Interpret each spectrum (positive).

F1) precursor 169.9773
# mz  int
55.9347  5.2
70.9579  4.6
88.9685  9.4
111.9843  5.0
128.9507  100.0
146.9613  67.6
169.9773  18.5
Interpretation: Likely inorganic or metal-containing ion. (p = 0.80). Retention 3.2 min.

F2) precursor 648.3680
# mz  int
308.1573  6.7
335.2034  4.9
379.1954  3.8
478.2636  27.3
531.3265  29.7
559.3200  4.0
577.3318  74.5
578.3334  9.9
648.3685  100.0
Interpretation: C29H51N7NaO8+; most likely C29H51N7O8 as [M+Na]+. No structure assigned. Class: Polypeptides. (p = 0.86). Retention 3.2 min.
Peaks: 648.3685: C29H51N7NaO8+ (precursor); 577.3318: C26H46N6NaO7+ (C3H5NO lost); 559.3200: C26H44N6NaO6+ (C3H7NO2 lost); 531.3265: C25H44N6NaO5+ (C4H7NO3 lost); 478.2636: C21H37N5NaO6+ (C8H14N2O2 lost); 379.1954: C16H28N4NaO5+; 335.2034: C12H27N6O5+

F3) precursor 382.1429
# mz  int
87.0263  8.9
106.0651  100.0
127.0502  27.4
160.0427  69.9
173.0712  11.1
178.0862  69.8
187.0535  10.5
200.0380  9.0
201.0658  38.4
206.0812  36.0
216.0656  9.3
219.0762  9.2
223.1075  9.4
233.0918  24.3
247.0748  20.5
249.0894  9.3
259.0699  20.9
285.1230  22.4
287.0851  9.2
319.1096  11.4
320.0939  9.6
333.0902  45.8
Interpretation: C17H24N3O5S+; most likely C17H23N3O5S as [M+H]+. No structure assigned. Class: Carboxylic acids and derivatives. (p = 0.81). Retention 3.3 min.
Peaks: 333.0902: C16H17N2O4S+ (CH7NO lost); 320.0939: C16H18NO4S+ (CH6N2O lost); 287.0851: C15H15N2O2S+ (C2H9NO3 lost); 285.1230: C16H17N2O3+ (CH7NO2S lost); 247.0748: C9H15N2O4S+ (C8H9NO lost); 233.0918: C12H13N2O3+ (C5H11NO2S lost); 223.1075: C11H15N2O3+ (C6H9NO2S lost); 219.0762: C11H11N2O3+ (C6H13NO2S lost); 206.0812: C11H12NO3+ (C6H12N2O2S lost); 201.0658: C11H9N2O2+ (C6H15NO3S lost); 200.0380: C8H10NO3S+ (C9H14N2O2 lost); 178.0862: C10H12NO2+; 173.0712: C10H9N2O+; 160.0427: C6H10NO2S+; 127.0502: C5H7N2O2+; 106.0651: C7H8N+; 87.0263: C4H7S+
Chance of each structure for C17H23N3O5S [M+H]+: COC(=O)C(NC(=O)C(N)c1ccccc1)C1NC(C(=O)O)C(C)(C)S1 (in silico), p=0.14; something else, p=0.86

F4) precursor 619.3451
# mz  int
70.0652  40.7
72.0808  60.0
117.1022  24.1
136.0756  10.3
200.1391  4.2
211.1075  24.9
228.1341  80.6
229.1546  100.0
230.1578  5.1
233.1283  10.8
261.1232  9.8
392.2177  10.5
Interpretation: [M+H]+ of C30H46N6O8; a weak lead is CCC(C)C(NC(=O)C(Cc1ccc(O)cc1)NC(=O)C(CCC(N)=O)NC(=O)C1CCCN1C(=O)C(N)C(C)C)C(=O)O or something close to it. Class: Polypeptides. (p = 0.52). Retention 3.3 min.
Peaks: 392.2177: C20H30N3O5+; 261.1232: C14H17N2O3+; 233.1283: C13H17N2O2+; 229.1546: C11H21N2O3+; 228.1341: C10H18N3O3+; 211.1075: C10H15N2O3+; 200.1391: C9H18N3O2+; 136.0756: C8H10NO+; 117.1022: C5H13N2O+; 72.0808: C4H10N+; 70.0652: C4H8N+

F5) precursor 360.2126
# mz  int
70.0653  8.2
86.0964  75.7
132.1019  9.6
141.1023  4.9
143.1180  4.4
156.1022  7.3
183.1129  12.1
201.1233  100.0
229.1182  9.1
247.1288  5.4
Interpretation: [M+H]+ of C16H29N3O6; a weak lead is Asp-Leu-Ile, CCC(C)C(NC(=O)C(CC(C)C)NC(=O)C(N)CC(=O)O)C(=O)O or something close to it. Class: Polypeptides. (p = 0.51). Retention 3.3 min.
Peaks: 247.1288: C10H19N2O5+ (C6H11NO lost); 229.1182: C10H17N2O4+ (C6H13NO2 lost); 201.1233: C9H17N2O3+ (C7H13NO3 lost); 183.1129: C9H15N2O2+ (C7H15NO4 lost); 156.1022: C8H14NO2+; 143.1180: C7H15N2O+; 141.1023: C7H13N2O+; 132.1019: C6H14NO2+; 86.0964: C5H12N+; 70.0653: C4H8N+
Chance of each structure for C16H29N3O6 [M+H]+: Asp-Ile-Ile, CCC(C)C(NC(=O)C(NC(=O)C(N)CC(=O)O)C(C)CC)C(=O)O, p=0.11; Asp-Leu-Ile, CCC(C)C(NC(=O)C(CC(C)C)NC(=O)C(N)CC(=O)O)C(=O)O, p=0.08; Asp-Leu-Leu, CC(C)CC(NC(=O)C(CC(C)C)NC(=O)C(N)CC(=O)O)C(=O)O, p=0.07; Asp-Ile-Leu, CCC(C)C(NC(=O)C(N)CC(=O)O)C(=O)NC(CC(C)C)C(=O)O, p=0.07; something else, p=0.67

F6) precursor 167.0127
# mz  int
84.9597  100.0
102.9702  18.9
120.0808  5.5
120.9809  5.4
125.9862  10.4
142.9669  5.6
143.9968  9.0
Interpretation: Likely inorganic or metal-containing ion. (p = 0.80). Retention 3.3 min.

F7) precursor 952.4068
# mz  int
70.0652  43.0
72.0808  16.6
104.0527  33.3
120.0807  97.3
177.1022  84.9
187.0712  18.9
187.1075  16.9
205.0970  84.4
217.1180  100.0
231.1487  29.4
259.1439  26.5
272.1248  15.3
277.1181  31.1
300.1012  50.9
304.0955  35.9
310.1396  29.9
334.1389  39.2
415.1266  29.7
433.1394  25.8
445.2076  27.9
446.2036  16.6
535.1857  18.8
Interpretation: Tentative composition C41H62N9O15S+. (p = 0.56). Retention 3.3 min.
Peaks: 231.1487: C14H19N2O+; 217.1180: C9H17N2O4+; 187.1075: C8H15N2O3+; 187.0712: C7H11N2O4+; 177.1022: C10H13N2O+; 120.0807: C8H10N+; 104.0527: C4H10NS+; 72.0808: C4H10N+; 70.0652: C4H8N+

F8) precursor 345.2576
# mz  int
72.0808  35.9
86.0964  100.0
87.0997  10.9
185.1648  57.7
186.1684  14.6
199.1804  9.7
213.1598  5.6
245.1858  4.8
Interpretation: C17H34N3O4+; most likely C17H33N3O4 as [M+H]+. No structure assigned. What was isolated is the M+1 isotope of that ion. (p = 0.76). Retention 3.3 min.

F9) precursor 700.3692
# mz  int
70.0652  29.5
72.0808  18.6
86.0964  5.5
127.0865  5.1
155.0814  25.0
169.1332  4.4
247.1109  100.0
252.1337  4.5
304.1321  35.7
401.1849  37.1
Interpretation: C31H54N7O9S+; most likely C31H53N7O9S as [M+H]+. No structure assigned. (p = 0.74). Retention 3.3 min.
Peaks: 252.1337: C12H18N3O3+; 169.1332: C9H17N2O+; 155.0814: C7H11N2O2+; 127.0865: C6H11N2O+; 86.0964: C5H12N+; 72.0808: C4H10N+; 70.0652: C4H8N+
Chance of each structure for C31H53N7O9S [M+H]+: CSCCC(NC(=O)C1CCCN1C(=O)CNC(=O)C1CCCN1C(=O)C(NC(=O)C(NC(=O)C(N)C(C)C)C(C)O)C(C)C)C(=O)O (in silico), p=0.16; something else, p=0.84

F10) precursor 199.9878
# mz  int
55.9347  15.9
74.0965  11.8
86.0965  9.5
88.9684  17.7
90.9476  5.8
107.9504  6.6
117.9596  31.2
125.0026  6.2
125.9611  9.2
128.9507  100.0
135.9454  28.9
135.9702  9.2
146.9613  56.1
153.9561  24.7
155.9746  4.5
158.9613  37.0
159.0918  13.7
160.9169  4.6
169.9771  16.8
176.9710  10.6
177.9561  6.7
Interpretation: Likely inorganic or metal-containing ion. (p = 0.80). Retention 3.4 min.

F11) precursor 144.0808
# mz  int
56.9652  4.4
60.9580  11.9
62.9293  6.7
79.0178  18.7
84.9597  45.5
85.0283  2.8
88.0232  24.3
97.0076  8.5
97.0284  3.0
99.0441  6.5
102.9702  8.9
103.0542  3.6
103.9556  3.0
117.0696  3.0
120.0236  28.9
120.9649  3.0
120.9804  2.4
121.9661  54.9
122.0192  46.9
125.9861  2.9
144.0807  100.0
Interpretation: Tentative composition C10H10N+. The call may need more than this one scan. Some main peaks are unassigned, so the spectrum may be mixed. Retention 3.4 min.

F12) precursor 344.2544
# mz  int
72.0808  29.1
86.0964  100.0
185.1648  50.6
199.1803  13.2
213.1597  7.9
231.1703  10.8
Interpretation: [M+H]+ of C17H33N3O4; a weak lead is Val-Leu-Ile, CCC(C)C(NC(=O)C(CC(C)C)NC(=O)C(N)C(C)C)C(=O)O or something close to it. Class: Polypeptides. (p = 0.51). Retention 3.4 min.
Peaks: 231.1703: C11H23N2O3+ (C6H11NO lost); 213.1597: C11H21N2O2+ (C6H13NO2 lost); 199.1803: C11H23N2O+ (C6H11NO3 lost); 185.1648: C10H21N2O+ (C7H13NO3 lost); 86.0964: C5H12N+; 72.0808: C4H10N+

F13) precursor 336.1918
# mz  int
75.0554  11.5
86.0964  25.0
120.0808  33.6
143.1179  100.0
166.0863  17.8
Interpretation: [M+H]+ of C17H25N3O4; a weak lead is Gly-Leu-Phe, CC(C)CC(NC(=O)CN)C(=O)NC(Cc1ccccc1)C(=O)O or something close to it. (p = 0.52). Retention 3.4 min.
Peaks: 166.0863: C9H12NO2+ (C8H14N2O2 lost); 143.1179: C7H15N2O+ (C10H11NO3 lost); 120.0808: C8H10N+; 86.0964: C5H12N+; 75.0554: C2H7N2O+
Chance of each structure for C17H25N3O4 [M+H]+: Gly-Ile-Phe, CCC(C)C(NC(=O)CN)C(=O)NC(Cc1ccccc1)C(=O)O, p=0.22; Gly-Leu-Phe, CC(C)CC(NC(=O)CN)C(=O)NC(Cc1ccccc1)C(=O)O, p=0.19; something else, p=0.59

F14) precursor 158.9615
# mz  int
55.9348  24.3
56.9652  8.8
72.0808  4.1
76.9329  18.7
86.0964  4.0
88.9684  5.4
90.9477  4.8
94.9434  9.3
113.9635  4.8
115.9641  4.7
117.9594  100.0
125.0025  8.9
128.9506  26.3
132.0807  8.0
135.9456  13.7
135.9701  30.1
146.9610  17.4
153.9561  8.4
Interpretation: Likely inorganic or metal-containing ion. (p = 0.80). Retention 3.4 min.

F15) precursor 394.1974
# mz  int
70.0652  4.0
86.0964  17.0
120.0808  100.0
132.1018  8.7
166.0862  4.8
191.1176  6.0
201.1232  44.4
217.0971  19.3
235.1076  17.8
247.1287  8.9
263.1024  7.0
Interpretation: C19H28N3O6+; most likely C19H27N3O6 as [M+H]+. No structure assigned. Class: Polypeptides. (p = 1.00). Retention 3.4 min.
Peaks: 263.1024: C13H15N2O4+ (C6H13NO2 lost); 247.1287: C10H19N2O5+ (C9H9NO lost); 235.1076: C12H15N2O3+ (C7H13NO3 lost); 217.0971: C12H13N2O2+ (C7H15NO4 lost); 201.1232: C9H17N2O3+ (C10H11NO3 lost); 191.1176: C11H15N2O+; 166.0862: C9H12NO2+; 132.1018: C6H14NO2+; 120.0808: C8H10N+; 86.0964: C5H12N+; 70.0652: C4H8N+
Chance of each structure for C19H27N3O6 [M+H]+: Phe-Asp-Ile, CCC(C)C(NC(=O)C(CC(=O)O)NC(=O)C(N)Cc1ccccc1)C(=O)O, p=0.19; Phe-Asp-Leu, CC(C)CC(NC(=O)C(CC(=O)O)NC(=O)C(N)Cc1ccccc1)C(=O)O, p=0.13; something else, p=0.68

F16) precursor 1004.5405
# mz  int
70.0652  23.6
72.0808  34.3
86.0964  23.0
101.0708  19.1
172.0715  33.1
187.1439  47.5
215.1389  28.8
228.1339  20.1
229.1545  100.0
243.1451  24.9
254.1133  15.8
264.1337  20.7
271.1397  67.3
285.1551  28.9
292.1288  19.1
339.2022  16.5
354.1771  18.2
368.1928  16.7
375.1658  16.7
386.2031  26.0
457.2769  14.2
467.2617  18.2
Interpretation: Tentative composition C46H74N11O14+. Class: Polypeptides. (p = 0.82). Retention 3.5 min.
Peaks: 354.1771: C15H24N5O5+; 292.1288: C14H18N3O4+; 271.1397: C11H19N4O4+; 264.1337: C13H18N3O3+; 254.1133: C11H16N3O4+; 243.1451: C10H19N4O3+; 229.1545: C11H21N2O3+; 228.1339: C10H18N3O3+; 215.1389: C10H19N2O3+; 187.1439: C9H19N2O2+; 172.0715: C6H10N3O3+; 101.0708: C4H9N2O+; 86.0964: C5H12N+; 72.0808: C4H10N+; 70.0652: C4H8N+

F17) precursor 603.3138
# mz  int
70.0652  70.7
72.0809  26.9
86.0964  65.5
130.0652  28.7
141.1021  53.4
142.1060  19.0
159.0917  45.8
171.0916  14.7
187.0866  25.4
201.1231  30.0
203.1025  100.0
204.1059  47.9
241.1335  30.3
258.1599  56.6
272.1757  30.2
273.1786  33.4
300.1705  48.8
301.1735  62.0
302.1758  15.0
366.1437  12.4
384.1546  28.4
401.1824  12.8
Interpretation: C29H43N6O8+; most likely C29H42N6O8 as [M+H]+. No structure assigned. A better scan would help confirm this. (p = 0.91). Retention 3.5 min.
Peaks: 401.1824: C20H25N4O5+; 384.1546: C20H22N3O5+; 301.1735: C12H23N5O4+•; 300.1705: C17H22N3O2+; 272.1757: C16H22N3O+; 258.1599: C15H20N3O+; 241.1335: C15H17N2O+; 203.1025: C8H15N2O4+; 201.1231: C9H17N2O3+; 187.0866: C11H11N2O+; 171.0916: C11H11N2+; 159.0917: C10H11N2+; 141.1021: C7H13N2O+; 130.0652: C9H8N+; 86.0964: C5H12N+; 72.0809: C4H10N+; 70.0652: C4H8N+

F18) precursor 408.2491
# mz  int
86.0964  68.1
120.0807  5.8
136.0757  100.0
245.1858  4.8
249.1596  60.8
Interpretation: [M+H]+ of C21H33N3O5; a weak lead is Tyr-Leu-Ile, CCC(C)C(NC(=O)C(CC(C)C)NC(=O)C(N)Cc1ccc(O)cc1)C(=O)O or something close to it. (p = 0.52). Retention 3.5 min.
Peaks: 249.1596: C14H21N2O2+ (C7H13NO3 lost); 245.1858: C12H25N2O3+ (C9H9NO2 lost); 136.0757: C8H10NO+; 120.0807: C8H10N+; 86.0964: C5H12N+
Chance of each structure for C21H33N3O5 [M+H]+: Tyr-Leu-Leu, CC(C)CC(NC(=O)C(CC(C)C)NC(=O)C(N)Cc1ccc(O)cc1)C(=O)O, p=0.04; Tyr-Leu-Ile, CCC(C)C(NC(=O)C(CC(C)C)NC(=O)C(N)Cc1ccc(O)cc1)C(=O)O, p=0.04; Neurotensin 11-13, CCC(C)C(NC(=O)C(N)Cc1ccc(O)cc1)C(=O)NC(CC(C)C)C(=O)O, p=0.03; Leu-Tyr-Ile, CCC(C)C(NC(=O)C(Cc1ccc(O)cc1)NC(=O)C(N)CC(C)C)C(=O)O, p=0.03; something else, p=0.86

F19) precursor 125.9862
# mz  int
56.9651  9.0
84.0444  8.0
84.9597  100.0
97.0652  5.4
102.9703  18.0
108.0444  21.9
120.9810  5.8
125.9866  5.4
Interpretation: Likely calcium adduct ion: CaC3H4NO2+. (p = 0.65). Retention 3.5 min.

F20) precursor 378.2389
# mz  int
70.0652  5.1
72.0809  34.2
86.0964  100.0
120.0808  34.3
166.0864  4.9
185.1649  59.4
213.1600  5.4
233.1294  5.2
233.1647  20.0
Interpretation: [M+H]+ of C20H31N3O4; a weak lead is Val-Ile-Phe, CCC(C)C(NC(=O)C(N)C(C)C)C(=O)NC(Cc1ccccc1)C(=O)O or something close to it. Class: Polypeptides. (p = 0.52). Retention 3.5 min.
Peaks: 233.1647: C14H21N2O+ (C6H11NO3 lost); 213.1600: C11H21N2O2+ (C9H11NO2 lost); 185.1649: C10H21N2O+ (C10H11NO3 lost); 166.0864: C9H12NO2+; 120.0808: C8H10N+; 86.0964: C5H12N+; 72.0809: C4H10N+; 70.0652: C4H8N+
Chance of each structure for C20H31N3O4 [M+H]+: Val-Leu-Phe, CC(C)CC(NC(=O)C(N)C(C)C)C(=O)NC(Cc1ccccc1)C(=O)O, p=0.19; Val-Ile-Phe, CCC(C)C(NC(=O)C(N)C(C)C)C(=O)NC(Cc1ccccc1)C(=O)O, p=0.08; something else, p=0.73

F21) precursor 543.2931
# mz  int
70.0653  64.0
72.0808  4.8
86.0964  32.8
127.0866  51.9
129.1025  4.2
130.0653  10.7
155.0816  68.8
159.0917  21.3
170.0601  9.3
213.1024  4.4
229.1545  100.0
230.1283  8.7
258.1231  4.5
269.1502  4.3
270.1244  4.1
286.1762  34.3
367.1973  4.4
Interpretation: C27H39N6O6+; most likely C27H38N6O6 as [M+H]+. No structure assigned. Class: Polypeptides. A better scan would help confirm this. (p = 0.90). Retention 3.5 min.
Peaks: 367.1973: C17H27N4O5+ (C10H12N2O lost); 286.1762: C13H24N3O4+; 270.1244: C15H16N3O2+; 258.1231: C14H16N3O2+; 230.1283: C13H16N3O+; 229.1545: C11H21N2O3+; 213.1024: C13H13N2O+; 170.0601: C11H8NO+; 159.0917: C10H11N2+; 155.0816: C7H11N2O2+; 130.0653: C9H8N+; 129.1025: C6H13N2O+; 127.0866: C6H11N2O+; 86.0964: C5H12N+; 72.0808: C4H10N+; 70.0653: C4H8N+

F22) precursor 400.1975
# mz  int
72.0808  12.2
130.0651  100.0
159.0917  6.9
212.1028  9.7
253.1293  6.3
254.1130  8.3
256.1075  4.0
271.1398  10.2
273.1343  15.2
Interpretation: By mass alone: 159.0917 C10H11N2+, 130.0651 C9H8N+, 72.0808 C4H10N+. Formula candidates: C20H26N5O4+ 0.50. Retention 3.6 min.

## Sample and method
Source given for the study: Mammalia
Instrument: Q Exactive
Preparation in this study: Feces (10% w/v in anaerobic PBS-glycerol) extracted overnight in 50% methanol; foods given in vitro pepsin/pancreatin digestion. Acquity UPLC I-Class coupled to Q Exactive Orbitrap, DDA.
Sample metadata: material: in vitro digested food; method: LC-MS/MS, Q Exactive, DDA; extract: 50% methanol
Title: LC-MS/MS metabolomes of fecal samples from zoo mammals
